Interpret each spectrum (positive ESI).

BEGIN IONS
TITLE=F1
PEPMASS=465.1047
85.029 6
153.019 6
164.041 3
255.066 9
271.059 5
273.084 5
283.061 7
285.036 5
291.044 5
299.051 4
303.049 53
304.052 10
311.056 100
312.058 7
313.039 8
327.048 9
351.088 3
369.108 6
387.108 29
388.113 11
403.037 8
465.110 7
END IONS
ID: Ion formula probably C21H21O12+. Class: Flavonoids. Elutes at 2.4 min.
Peak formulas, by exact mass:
  85.029 C4H5O2+
  153.019 C7H5O4+
  255.066 C15H11O4+
  271.059 C15H11O5+
  283.061 C16H11O5+
  285.036 C15H9O6+
  303.049 C15H11O7+
  311.056 C17H11O6+
  313.039 C9H13O12+
  327.048 C17H11O7+
  387.108 C20H19O8+

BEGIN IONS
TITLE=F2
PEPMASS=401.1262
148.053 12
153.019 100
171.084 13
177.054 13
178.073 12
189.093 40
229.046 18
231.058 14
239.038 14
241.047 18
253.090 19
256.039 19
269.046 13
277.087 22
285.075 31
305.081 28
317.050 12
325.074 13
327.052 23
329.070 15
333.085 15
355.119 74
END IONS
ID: Ion formula probably C21H21O8+. A better scan would help confirm this. Elutes at 2.6 min.
Peak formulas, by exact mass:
  153.019 C7H5O4+
  177.054 C10H9O3+
  189.093 C12H13O2+
  241.047 C14H9O4+
  269.046 C15H9O5+
  277.087 C18H13O3+
  285.075 C16H13O5+
  305.081 C19H13O4+
  325.074 C18H13O6+
  327.052 C17H11O7+
  355.119 C20H19O6+

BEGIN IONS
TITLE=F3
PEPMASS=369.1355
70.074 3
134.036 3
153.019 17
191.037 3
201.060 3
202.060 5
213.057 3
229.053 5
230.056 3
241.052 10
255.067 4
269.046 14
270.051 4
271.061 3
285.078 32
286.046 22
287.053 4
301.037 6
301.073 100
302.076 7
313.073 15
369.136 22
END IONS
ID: Likely COc1c(O)cc(-c2coc3cc(O)cc(O)c3c2=O)cc1CC=C(C)C or a close isomer (C21H20O6, [M+H]+). Class: Isoflavonoids. Elutes at 3.6 min.
Peak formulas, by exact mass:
  153.019 C7H5O4+
  241.052 C14H9O4+
  269.046 C15H9O5+
  285.078 C16H13O5+
  287.053 C15H11O6+
  301.073 C16H13O6+
  313.073 C17H13O6+
  369.136 C21H21O6+ (precursor)
Ranked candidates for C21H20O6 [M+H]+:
  COc1c(O)cc(-c2coc3cc(O)cc(O)c3c2=O)cc1CC=C(C)C (0.13)
  2'-Deoxypiscerythrone, COc1cc(-c2coc3cc(O)cc(O)c3c2=O)cc(CC=C(C)C)c1O (0.03)
  something else (0.84)

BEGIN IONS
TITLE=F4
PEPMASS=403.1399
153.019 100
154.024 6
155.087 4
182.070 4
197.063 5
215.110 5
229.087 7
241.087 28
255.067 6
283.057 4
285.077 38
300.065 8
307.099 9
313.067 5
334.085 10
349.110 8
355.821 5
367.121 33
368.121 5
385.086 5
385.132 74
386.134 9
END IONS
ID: Ion formula probably C21H23O8+. Elutes at 2.6 min.
Peak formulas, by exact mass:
  153.019 C7H5O4+
  155.087 C12H11+
  229.087 C14H13O3+
  241.087 C15H13O3+
  255.067 C15H11O4+
  283.057 C16H11O5+
  285.077 C16H13O5+
  307.099 C19H15O4+
  313.067 C17H13O6+
  349.110 C21H17O5+
  367.121 C21H19O6+
  385.132 C21H21O7+

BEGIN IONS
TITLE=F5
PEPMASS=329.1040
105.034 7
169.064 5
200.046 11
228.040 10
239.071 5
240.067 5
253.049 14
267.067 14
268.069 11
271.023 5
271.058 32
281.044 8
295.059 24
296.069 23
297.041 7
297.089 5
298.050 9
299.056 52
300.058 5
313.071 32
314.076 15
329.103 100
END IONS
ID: C18H17O6+; most likely C18H16O6 as [M+H]+. No structure assigned. Elutes at 3.0 min.
Peak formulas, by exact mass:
  105.034 C7H5O+
  169.064 C12H9O+
  239.071 C15H11O3+
  253.049 C15H9O4+
  267.067 C16H11O4+
  271.058 C15H11O5+
  281.044 C16H9O5+
  295.059 C17H11O5+
  299.056 C16H11O6+
  313.071 C17H13O6+
  329.103 C18H17O6+ (precursor)
Ranked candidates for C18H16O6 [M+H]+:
  Alnustin, COc1cc2oc(-c3ccccc3)c(OC)c(=O)c2c(O)c1OC (0.10)
  Methylgnaphaliin, COc1cc(O)c2c(=O)c(OC)c(-c3ccccc3)oc2c1OC (0.04)
  6-hydroxy-2-(3,4,5-trimethoxyphenyl)chromen-4-one, COc1cc(-c2cc(=O)c3cc(O)ccc3o2)cc(OC)c1OC (0.04)
  something else (0.82)

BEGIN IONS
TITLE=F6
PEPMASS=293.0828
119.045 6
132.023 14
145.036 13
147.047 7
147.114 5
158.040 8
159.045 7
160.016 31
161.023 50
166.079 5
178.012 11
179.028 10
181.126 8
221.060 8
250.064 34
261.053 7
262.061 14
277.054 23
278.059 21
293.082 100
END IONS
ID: C18H13O4+; most likely C18H12O4 as [M+H]+. No structure assigned. Elutes at 3.5 min.
Peak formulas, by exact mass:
  159.045 C10H7O2+
  161.023 C9H5O3+
  221.060 C15H9O2+
  261.053 C17H9O3+
  293.082 C18H13O4+ (precursor)
Ranked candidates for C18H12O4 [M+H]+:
  karanjin, COc1c(-c2ccccc2)oc2c(ccc3occc32)c1=O (0.23)
  2-(4-Methoxyphenyl)-4H-furo[2,3-h]-1-benzopyran-4-one, COc1ccc(-c2cc(=O)c3ccc4occc4c3o2)cc1 (0.05)
  4H-Furo(2,3-h)-1-benzopyran-4-one, 2-(2-methoxyphenyl)-, COc1ccccc1-c1cc(=O)c2ccc3occc3c2o1 (0.03)
  Pongol methyl ether, COc1cccc(-c2cc(=O)c3ccc4occc4c3o2)c1 (0.03)
  something else (0.66)

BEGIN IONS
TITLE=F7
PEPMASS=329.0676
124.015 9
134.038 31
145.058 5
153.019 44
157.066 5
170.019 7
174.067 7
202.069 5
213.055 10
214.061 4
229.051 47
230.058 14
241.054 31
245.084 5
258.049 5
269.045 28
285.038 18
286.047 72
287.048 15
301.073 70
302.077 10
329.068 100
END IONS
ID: C17H13O7+; most likely C17H12O7 as [M+H]+. No structure assigned. Elutes at 2.8 min.
Peak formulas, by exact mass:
  153.019 C7H5O4+
  157.066 C11H9O+
  213.055 C13H9O3+
  229.051 C13H9O4+
  269.045 C15H9O5+
  285.038 C15H9O6+
  301.073 C16H13O6+
  329.068 C17H13O7+ (precursor)
Ranked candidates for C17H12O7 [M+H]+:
  COc1c(O)cc(-c2coc3cc(O)cc(O)c3c2=O)cc1C=O (0.10)
  something else (0.90)

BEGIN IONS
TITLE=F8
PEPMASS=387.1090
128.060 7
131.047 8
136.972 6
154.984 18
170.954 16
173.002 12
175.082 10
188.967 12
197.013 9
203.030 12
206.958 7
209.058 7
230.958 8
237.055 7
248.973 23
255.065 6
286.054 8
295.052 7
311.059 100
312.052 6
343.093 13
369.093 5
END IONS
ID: Ion formula probably C20H19O8+. A better scan would help confirm this. Some main peaks are unassigned, so the spectrum may be mixed. Elutes at 2.4 min.

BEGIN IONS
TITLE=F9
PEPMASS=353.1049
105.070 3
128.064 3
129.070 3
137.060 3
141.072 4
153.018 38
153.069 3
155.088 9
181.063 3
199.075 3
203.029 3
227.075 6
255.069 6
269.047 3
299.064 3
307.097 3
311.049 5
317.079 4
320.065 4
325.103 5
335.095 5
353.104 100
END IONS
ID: Tentatively Semilicoisoflavone B, CC1(C)C=Cc2cc(-c3coc4cc(O)cc(O)c4c3=O)cc(O)c2O1 or a related isomer (C20H16O6, [M+H]+). Elutes at 3.3 min.
Peak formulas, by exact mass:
  105.070 C8H9+
  129.070 C10H9+
  137.060 C8H9O2+
  141.072 C11H9+
  153.018 C7H5O4+
  153.069 C12H9+
  181.063 C13H9O+
  199.075 C13H11O2+
  269.047 C15H9O5+
  307.097 C19H15O4+
  317.079 C20H13O4+
  335.095 C20H15O5+
  353.104 C20H17O6+ (precursor)
Ranked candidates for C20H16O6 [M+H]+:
  Semilicoisoflavone B, CC1(C)C=Cc2cc(-c3coc4cc(O)cc(O)c4c3=O)cc(O)c2O1 (0.28)
  Licoisoflavone B, CC1(C)C=Cc2c(ccc(-c3coc4cc(O)cc(O)c4c3=O)c2O)O1 (0.09)
  Sophoraisoflavone A, CC1(C)C=Cc2c(O)ccc(-c3coc4cc(O)cc(O)c4c3=O)c2O1 (0.05)
  something else (0.58)

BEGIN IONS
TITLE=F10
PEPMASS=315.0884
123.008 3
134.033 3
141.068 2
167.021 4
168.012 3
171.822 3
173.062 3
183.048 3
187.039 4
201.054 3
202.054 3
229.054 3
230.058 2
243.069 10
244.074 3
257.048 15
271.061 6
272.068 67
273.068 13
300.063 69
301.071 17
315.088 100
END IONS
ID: [M+H]+ of C17H14O6; best candidate, uncertain: Pilloin, COc1cc(O)c2c(=O)cc(-c3ccc(OC)c(O)c3)oc2c1. Class: Flavonoids. Elutes at 3.3 min.
Peak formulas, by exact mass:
  173.062 C11H9O2+
  187.039 C11H7O3+
  271.061 C15H11O5+
  301.071 C16H13O6+
  315.088 C17H15O6+ (precursor)
Ranked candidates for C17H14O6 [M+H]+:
  Pilloin, COc1cc(O)c2c(=O)cc(-c3ccc(OC)c(O)c3)oc2c1 (0.66)
  Velutin, COc1cc(O)c2c(=O)cc(-c3ccc(O)c(OC)c3)oc2c1 (0.08)
  something else (0.26)

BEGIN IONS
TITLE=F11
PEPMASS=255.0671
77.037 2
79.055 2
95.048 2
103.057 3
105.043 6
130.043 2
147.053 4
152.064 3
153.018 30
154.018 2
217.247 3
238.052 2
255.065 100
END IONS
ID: C15H11O4+; most likely C15H10O4 as [M+H]+. No structure assigned. Elutes at 3.2 min.
Peak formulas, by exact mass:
  153.018 C7H5O4+
  255.065 C15H11O4+ (precursor)
Ranked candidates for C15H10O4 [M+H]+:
  Chrysin, O=c1cc(-c2ccccc2)oc2cc(O)cc(O)c12 (0.21)
  something else (0.79)

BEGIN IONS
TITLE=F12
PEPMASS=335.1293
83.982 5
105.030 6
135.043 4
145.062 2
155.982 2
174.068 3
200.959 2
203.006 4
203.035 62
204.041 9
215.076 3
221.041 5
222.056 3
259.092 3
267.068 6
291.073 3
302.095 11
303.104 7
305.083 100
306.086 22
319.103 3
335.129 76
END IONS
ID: Tentatively Isopongaflavone, COc1cc2c(c3oc(-c4ccccc4)cc(=O)c13)C=CC(C)(C)O2 or a related isomer (C21H18O4, [M+H]+). Elutes at 3.6 min.
Peak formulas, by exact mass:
  203.035 C11H7O4+
  267.068 C16H11O4+
  303.104 C20H15O3+
  305.083 C19H13O4+
  335.129 C21H19O4+ (precursor)

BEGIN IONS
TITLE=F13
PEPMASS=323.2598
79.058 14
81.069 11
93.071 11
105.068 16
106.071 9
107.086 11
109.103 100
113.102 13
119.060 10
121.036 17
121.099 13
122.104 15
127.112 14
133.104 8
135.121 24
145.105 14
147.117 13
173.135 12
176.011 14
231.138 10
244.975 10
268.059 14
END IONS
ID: Ion formula probably C20H35O3+. Elutes at 3.5 min.
Peak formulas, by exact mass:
  81.069 C6H9+
  93.071 C7H9+
  105.068 C8H9+
  107.086 C8H11+
  109.103 C8H13+
  127.112 C8H15O+
  147.117 C11H15+

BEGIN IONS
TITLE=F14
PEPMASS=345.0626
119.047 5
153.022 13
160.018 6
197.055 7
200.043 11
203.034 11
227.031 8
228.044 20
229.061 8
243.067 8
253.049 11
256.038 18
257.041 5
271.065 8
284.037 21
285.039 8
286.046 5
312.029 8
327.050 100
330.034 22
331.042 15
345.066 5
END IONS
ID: Ion formula probably C17H13O8+. Elutes at 2.5 min.
Peak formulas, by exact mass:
  203.034 C11H7O4+
  243.067 C14H11O4+
  253.049 C15H9O4+
  327.050 C17H11O7+
  331.042 C16H11O8+

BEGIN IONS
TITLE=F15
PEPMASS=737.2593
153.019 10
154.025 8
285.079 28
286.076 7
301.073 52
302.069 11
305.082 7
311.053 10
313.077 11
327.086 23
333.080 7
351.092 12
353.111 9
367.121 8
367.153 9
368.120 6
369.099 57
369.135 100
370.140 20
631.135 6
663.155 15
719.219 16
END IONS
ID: Tentatively COc1c(O)cc(-c2coc3cc(O)cc(O)c3c2=O)cc1CC=C(C)C or a related isomer (C21H20O6, [2M+H]+). This ion alone may not settle the call. Elutes at 3.6 min.
Peak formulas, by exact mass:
  153.019 C7H5O4+
  285.079 C9H17O10+
  305.082 C19H13O4+
  313.077 C10H17O11+
  327.086 C18H15O6+
  333.080 C13H17O10+
  351.092 C13H19O11+
  353.111 C13H21O11+
  367.153 C22H23O5+
  369.135 C21H21O6+

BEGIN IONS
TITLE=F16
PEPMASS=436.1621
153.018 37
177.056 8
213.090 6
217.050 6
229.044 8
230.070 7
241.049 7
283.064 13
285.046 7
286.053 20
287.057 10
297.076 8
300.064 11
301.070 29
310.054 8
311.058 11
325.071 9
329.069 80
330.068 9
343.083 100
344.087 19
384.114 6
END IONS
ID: Ion formula probably C21H26NO9+. Elutes at 2.4 min.
Peak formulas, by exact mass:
  153.018 C7H5O4+
  177.056 C10H9O3+
  213.090 C14H13O2+
  217.050 C12H9O4+
  241.049 C14H9O4+
  286.053 C11H12NO8+
  301.070 C16H13O6+
  310.054 C13H12NO8+
  325.071 C18H13O6+
  343.083 C18H15O7+

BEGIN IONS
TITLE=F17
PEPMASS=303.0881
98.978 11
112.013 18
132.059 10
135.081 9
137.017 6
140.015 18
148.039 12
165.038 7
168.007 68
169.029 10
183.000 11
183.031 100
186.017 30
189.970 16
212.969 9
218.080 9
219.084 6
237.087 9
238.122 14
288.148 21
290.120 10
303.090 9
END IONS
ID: Ion formula probably C16H15O6+. Some main peaks are unassigned, so the spectrum may be mixed. Elutes at 2.8 min.

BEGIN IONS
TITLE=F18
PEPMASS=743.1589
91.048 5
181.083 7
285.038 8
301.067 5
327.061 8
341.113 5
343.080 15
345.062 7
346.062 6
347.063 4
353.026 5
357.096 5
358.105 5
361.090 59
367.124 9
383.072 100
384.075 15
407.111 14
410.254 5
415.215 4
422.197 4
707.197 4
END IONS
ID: Ion formula probably C36H32NaO16+. Elutes at 2.9 min.
Peak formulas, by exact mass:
  181.083 C8H14NaO3+
  341.113 C21H18NaO3+

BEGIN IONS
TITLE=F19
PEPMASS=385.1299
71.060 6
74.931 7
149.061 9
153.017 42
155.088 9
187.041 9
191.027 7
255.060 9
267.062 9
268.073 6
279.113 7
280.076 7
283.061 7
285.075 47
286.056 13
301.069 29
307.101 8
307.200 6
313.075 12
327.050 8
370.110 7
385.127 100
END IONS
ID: C21H21O7+; most likely C21H20O7 as [M+H]+. No structure assigned. A better scan would help confirm this. Elutes at 3.1 min.
Peak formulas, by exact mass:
  149.061 C9H9O2+
  153.017 C7H5O4+
  187.041 C11H7O3+
  267.062 C16H11O4+
  283.061 C16H11O5+
  285.075 C16H13O5+
  301.069 C16H13O6+
  327.050 C17H11O7+
  385.127 C21H21O7+ (precursor)

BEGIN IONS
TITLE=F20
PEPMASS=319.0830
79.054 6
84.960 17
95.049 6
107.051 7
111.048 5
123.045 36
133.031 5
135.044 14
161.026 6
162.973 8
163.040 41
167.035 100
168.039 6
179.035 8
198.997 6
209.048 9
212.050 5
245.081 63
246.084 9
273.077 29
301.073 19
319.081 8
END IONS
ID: [M+H]+ of C16H14O7; best candidate, uncertain: COc1cc(O)c2c(c1)OC(c1ccc(O)c(O)c1)C(O)C2=O. Class: Flavonoids. Elutes at 2.5 min.
Peak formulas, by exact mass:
  79.054 C6H7+
  95.049 C6H7O+
  107.051 C7H7O+
  123.045 C7H7O2+
  135.044 C8H7O2+
  163.040 C9H7O3+
  167.035 C8H7O4+
  179.035 C9H7O4+
  245.081 C14H13O4+
  273.077 C15H13O5+
  301.073 C16H13O6+
  319.081 C16H15O7+ (precursor)
Ranked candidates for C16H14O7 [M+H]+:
  COc1cc(O)c2c(c1)OC(c1ccc(O)c(O)c1)C(O)C2=O (0.55)
  Cc1c(O)cc2c(c1O)C(=O)C(O)C(c1ccc(O)c(O)c1)O2 (0.11)
  Cc1c(O)cc(O)c2c1OC(c1ccc(O)c(O)c1)C(O)C2=O (0.05)
  something else (0.29)

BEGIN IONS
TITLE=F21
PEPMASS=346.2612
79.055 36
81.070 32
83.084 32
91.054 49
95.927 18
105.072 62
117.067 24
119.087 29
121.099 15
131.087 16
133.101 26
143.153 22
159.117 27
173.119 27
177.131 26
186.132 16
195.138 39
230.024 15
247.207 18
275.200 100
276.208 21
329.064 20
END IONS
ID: Ion formula probably C18H36NO5+. A better scan would help confirm this. Elutes at 2.7 min.
Peak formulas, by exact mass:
  79.055 C6H7+
  81.070 C6H9+
  83.084 C6H11+
  91.054 C7H7+
  105.072 C8H9+
  119.087 C9H11+
  131.087 C10H11+
  133.101 C10H13+
  159.117 C12H15+
  173.119 C9H17O3+
  247.207 C17H27O+
  275.200 C18H27O2+

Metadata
Acquired on: Maxis II HD Bruker q-TOF
Study design: A spectral library of natural product standards from the NIH NGC collection, analysed by untargeted LC-MS/MS in positive ionization mode. Each run is a pooled well of pure compounds from a 96-well plate, so there are no experimental groups to compare.
Run details: run type: standard; material: 2-phenylfuro[2,3-h]chromen-4-one
Dataset: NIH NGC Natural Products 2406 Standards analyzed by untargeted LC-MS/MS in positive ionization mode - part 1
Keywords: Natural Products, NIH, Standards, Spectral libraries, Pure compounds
